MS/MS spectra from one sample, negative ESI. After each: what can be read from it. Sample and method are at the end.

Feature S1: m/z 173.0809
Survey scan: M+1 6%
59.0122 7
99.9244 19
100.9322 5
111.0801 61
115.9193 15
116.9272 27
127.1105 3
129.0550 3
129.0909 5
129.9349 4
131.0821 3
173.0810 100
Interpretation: Likely inorganic or metal-containing ion. A better scan would help confirm this. (p = 0.78). Eluted at 2370 s. Energy setting: 21.5.

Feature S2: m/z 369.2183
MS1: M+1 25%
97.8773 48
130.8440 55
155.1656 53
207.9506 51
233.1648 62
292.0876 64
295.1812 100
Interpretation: Tentative composition C22H29N2O3-. Some main peaks are unassigned, so the spectrum may be mixed. Eluted at 2370 s. Energy setting: 21.5.

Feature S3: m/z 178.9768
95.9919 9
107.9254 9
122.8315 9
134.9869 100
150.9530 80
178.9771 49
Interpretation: Likely inorganic or metal-containing ion. A better scan would help confirm this. (p = 0.78) The spectrum may be mixed. Eluted at 2371 s. Energy setting: 21.5.

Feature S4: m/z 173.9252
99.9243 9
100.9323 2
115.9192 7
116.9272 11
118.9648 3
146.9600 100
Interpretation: Likely inorganic or metal-containing ion. (p = 0.80). Eluted at 2369 s. Energy setting: 21.5.

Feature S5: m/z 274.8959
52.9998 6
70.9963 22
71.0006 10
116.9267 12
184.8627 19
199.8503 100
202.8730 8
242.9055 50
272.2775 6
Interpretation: Likely inorganic or metal-containing ion. (p = 0.80). Eluted at 2369 s. Energy setting: 21.5.

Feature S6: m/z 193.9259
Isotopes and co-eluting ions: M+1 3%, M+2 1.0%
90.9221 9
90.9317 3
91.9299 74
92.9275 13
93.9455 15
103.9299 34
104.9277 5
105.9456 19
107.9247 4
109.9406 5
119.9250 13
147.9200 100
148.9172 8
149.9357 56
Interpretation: Likely inorganic or metal-containing ion. (p = 0.80). Eluted at 2372 s. Energy setting: 21.5.

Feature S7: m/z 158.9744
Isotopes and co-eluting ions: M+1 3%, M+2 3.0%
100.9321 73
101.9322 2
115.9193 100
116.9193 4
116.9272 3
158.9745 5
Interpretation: Likely inorganic or metal-containing ion. (p = 0.80). Eluted at 2370 s. Energy setting: 21.5.

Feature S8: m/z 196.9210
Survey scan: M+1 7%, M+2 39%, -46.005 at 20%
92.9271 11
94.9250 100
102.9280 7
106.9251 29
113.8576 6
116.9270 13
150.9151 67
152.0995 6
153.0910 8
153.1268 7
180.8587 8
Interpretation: Likely inorganic or metal-containing ion. A better scan would help confirm this. (p = 0.78). Eluted at 2369 s. Energy setting: 21.5.

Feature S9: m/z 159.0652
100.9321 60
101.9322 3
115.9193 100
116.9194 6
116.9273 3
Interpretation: Likely inorganic or metal-containing ion. (p = 0.80) The spectrum may be mixed. Eluted at 2369 s. Energy setting: 21.5.

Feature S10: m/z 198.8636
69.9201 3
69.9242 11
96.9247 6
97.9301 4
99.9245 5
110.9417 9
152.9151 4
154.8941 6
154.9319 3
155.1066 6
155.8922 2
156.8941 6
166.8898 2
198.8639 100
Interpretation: Likely inorganic or metal-containing ion. (p = 0.80) The spectrum may be mixed. Eluted at 2369 s. Energy setting: 21.5.

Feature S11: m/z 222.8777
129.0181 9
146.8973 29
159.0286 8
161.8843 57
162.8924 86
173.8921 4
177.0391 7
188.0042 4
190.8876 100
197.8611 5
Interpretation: Likely inorganic or metal-containing ion. (p = 0.80). Eluted at 2369 s. Energy setting: 21.5.

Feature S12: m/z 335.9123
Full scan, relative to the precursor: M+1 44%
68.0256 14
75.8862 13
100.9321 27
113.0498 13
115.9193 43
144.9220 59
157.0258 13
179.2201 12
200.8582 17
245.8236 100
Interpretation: Likely inorganic or metal-containing ion. (p = 0.80). Eluted at 2373 s. Energy setting: 21.5.

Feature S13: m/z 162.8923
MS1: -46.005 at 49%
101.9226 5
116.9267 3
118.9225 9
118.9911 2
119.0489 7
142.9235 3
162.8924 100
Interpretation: Likely inorganic or metal-containing ion. A better scan would help confirm this. (p = 0.78). Eluted at 2369 s. Energy setting: 21.5.

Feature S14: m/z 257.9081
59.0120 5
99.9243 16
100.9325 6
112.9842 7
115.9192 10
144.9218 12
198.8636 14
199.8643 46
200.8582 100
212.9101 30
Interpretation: Likely inorganic or metal-containing ion. (p = 0.80). Eluted at 2372 s. Energy setting: 21.5.

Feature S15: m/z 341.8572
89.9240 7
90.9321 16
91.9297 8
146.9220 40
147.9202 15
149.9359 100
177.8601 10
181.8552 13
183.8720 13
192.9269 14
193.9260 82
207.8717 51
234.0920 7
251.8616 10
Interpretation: Likely inorganic or metal-containing ion. (p = 0.80). Eluted at 2369 s. Energy setting: 21.5.

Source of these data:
Organism: Solanum lycopersicum
Mass spectrometer: Thermo Q Exactive Plus Orbitrap
Run details: material: roots; extract: isopropanol/chloroform/methanol lipid extraction; strain: Moneymaker; method: C30 reversed phase, negative mode; treatment: hypoxia (48 h waterlogging); chromatography: Reversed phase; Thermo Accucore C30 (150 x 2.1mm,2.6um)
Project: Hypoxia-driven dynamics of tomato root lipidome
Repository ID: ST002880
